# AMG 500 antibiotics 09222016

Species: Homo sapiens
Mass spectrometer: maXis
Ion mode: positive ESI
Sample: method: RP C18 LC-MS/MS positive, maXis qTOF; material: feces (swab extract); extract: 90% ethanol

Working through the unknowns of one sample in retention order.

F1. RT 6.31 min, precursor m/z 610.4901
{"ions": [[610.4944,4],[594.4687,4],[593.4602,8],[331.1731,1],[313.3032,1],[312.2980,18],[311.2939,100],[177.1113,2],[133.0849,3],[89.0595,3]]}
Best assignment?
Tentatively CCCCCCCCCCCCCCCCCC(=O)OCCOCCOCCOCCOCCOCCOCCO or a related isomer (C32H64O9, [M+NH4]+). Estimated probability 0.58.
Peak assignments: 311.2939 C20H39O2+ | 593.4602 C32H65O9+ (loss of NH3)
Candidates for C32H64O9 [M+NH4]+, with the chance of each: CCCCCCCCCCCCCCCCCC(=O)OCCOCCOCCOCCOCCOCCOCCO, p=0.58 | none of these, p=0.42

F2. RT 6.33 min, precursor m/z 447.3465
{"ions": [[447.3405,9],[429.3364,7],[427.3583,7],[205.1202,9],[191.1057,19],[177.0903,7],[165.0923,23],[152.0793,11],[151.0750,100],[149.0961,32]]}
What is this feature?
Tentatively 13'-Carboxy-gamma-tocopherol, Cc1c(O)cc2c(c1C)OC(C)(CCCC(C)CCCC(C)CCCC(C)C(=O)O)CC2 or a related isomer (C28H46O4, [M+H]+). Estimated probability 0.50.
Peak assignments: 149.0961 C10H13O+ | 151.0750 C9H11O2+ | 177.0903 C11H13O2+ | 191.1057 C12H15O2+ | 429.3364 C28H45O3+ (loss of H2O) | 447.3405 C28H47O4+ (precursor)
Candidates for C28H46O4 [M+H]+, with the chance of each: 13'-Carboxy-gamma-tocopherol, Cc1c(O)cc2c(c1C)OC(C)(CCCC(C)CCCC(C)CCCC(C)C(=O)O)CC2, p=0.50 | CC1=C(C)C(=O)C(CCC(C)CCCC(C)CCCC(C)CCCC(C)C(=O)O)=CC1=O, p=0.11 | COc1cc(C)c2c(c1)CCC(C)(CCCC(C)CCCC(C)CCCC(C)C(=O)O)O2, p=0.03 | none of these, p=0.36

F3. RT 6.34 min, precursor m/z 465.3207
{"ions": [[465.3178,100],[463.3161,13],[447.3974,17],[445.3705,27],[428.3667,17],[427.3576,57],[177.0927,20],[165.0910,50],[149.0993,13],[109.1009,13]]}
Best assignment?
By mass alone: 165.0910 C10H13O2+, 109.1009 C8H13+.

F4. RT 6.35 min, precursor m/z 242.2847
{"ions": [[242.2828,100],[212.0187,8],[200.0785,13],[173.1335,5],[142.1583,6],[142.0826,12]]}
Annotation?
Tentative composition C16H36N+.

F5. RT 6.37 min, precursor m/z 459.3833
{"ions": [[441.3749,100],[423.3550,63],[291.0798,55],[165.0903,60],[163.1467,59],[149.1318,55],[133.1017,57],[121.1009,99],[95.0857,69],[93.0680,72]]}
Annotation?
Composition C30H51O3+; not identified further.

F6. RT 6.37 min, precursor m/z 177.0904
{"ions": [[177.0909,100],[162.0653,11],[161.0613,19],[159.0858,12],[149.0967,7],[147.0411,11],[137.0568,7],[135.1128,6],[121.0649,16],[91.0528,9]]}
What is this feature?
Composition C11H13O2+; not identified further. This scan alone may not settle the call.

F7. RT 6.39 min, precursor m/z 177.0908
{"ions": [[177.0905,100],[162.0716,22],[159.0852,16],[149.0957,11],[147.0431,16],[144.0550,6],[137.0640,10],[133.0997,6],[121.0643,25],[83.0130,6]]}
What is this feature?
Likely formula C11H12O2 ([M+H]+, ion C11H13O2+).

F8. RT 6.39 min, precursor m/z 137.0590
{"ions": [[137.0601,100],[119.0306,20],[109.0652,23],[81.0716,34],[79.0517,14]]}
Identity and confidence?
Tentative composition C8H9O2+. Possibly formed in the source.

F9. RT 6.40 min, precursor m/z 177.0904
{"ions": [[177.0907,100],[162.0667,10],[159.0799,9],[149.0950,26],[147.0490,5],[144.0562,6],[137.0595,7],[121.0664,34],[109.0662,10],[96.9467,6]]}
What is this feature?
Likely formula C11H12O2 ([M+H]+, ion C11H13O2+). This scan alone may not settle the call. Estimated probability 0.82.
Peak assignments: 137.0595 C8H9O2+ (loss of C3H4) | 144.0562 C10H8O+• | 149.0950 C10H13O+ (loss of CO) | 159.0799 C11H11O+ (loss of H2O) | 162.0667 C10H10O2+• | 177.0907 C11H13O2+ (precursor)
Candidates for C11H12O2 [M+H]+, with the chance of each: 6-Methoxy-1-tetralone, COc1ccc2c(c1)CCCC2=O, p=0.32 | 7-Methoxy-3,4-dihydro-1(2H)-naphthalenone, COc1ccc2c(c1)C(=O)CCC2, p=0.12 | 6-methoxy-2-methyl-2,3-dihydroinden-1-one, COc1ccc2c(c1)C(=O)C(C)C2, p=0.03 | Cc1cc2c(cc1O)CC(C)C2=O (in silico), p=0.03 | none of these, p=0.50

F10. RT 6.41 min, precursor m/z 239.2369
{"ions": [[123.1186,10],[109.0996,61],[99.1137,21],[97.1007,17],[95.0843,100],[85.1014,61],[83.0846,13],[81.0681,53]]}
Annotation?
Composition C16H31O+; not identified further. This scan alone may not settle the call. Estimated probability 0.98.
Peak assignments: 83.0846 C6H11+ | 85.1014 C6H13+ | 95.0843 C7H11+ | 97.1007 C7H13+
Candidates for C16H32O2 [M+H-H2O]+, with the chance of each: Palmitic acid, CCCCCCCCCCCCCCCC(=O)O, p=0.32 | 2,3-dimethyltetradecanoic acid, CCCCCCCCCCCC(C)C(C)C(=O)O, p=0.06 | none of these, p=0.62

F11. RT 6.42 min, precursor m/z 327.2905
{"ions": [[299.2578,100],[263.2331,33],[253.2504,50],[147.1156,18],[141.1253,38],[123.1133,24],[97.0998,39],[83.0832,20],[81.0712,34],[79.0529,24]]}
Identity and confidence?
Composition C20H39O3+; not identified further. This scan alone may not settle the call.

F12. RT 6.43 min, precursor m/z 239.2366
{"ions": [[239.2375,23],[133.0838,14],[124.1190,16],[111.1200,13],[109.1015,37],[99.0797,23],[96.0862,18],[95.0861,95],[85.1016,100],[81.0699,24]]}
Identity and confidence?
Composition C16H31O+; not identified further. This scan alone may not settle the call. Estimated probability 0.98.
Peak assignments: 81.0699 C6H9+ | 85.1016 C6H13+ | 95.0861 C7H11+ | 99.0797 C6H11O+ | 109.1015 C8H13+ | 239.2375 C16H31O+ (precursor)
Candidates for C16H32O2 [M+H-H2O]+, with the chance of each: Palmitic acid, CCCCCCCCCCCCCCCC(=O)O, p=0.32 | 2,3-dimethyltetradecanoic acid, CCCCCCCCCCCC(C)C(C)C(=O)O, p=0.06 | none of these, p=0.62

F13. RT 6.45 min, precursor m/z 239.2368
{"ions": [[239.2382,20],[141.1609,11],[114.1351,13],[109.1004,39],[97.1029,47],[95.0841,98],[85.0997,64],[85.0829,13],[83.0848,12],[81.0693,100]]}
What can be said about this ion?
Composition C16H31O+; not identified further. This scan alone may not settle the call.

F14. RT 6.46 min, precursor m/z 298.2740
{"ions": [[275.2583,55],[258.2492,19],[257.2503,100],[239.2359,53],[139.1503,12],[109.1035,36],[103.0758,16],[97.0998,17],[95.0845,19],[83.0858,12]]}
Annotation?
Tentative composition C18H36NO2+. This ion alone may not settle the call. Much of the strong signal is not assigned to this ion.

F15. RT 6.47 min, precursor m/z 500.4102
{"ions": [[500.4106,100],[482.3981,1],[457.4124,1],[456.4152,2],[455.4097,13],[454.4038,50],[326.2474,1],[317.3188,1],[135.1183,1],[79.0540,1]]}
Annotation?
Losses from the precursor: CH2O2 to 454.4038. Formula candidates: C32H54NO3+ 0.95. If right, neutral C32H53NO3, [M+H]+.
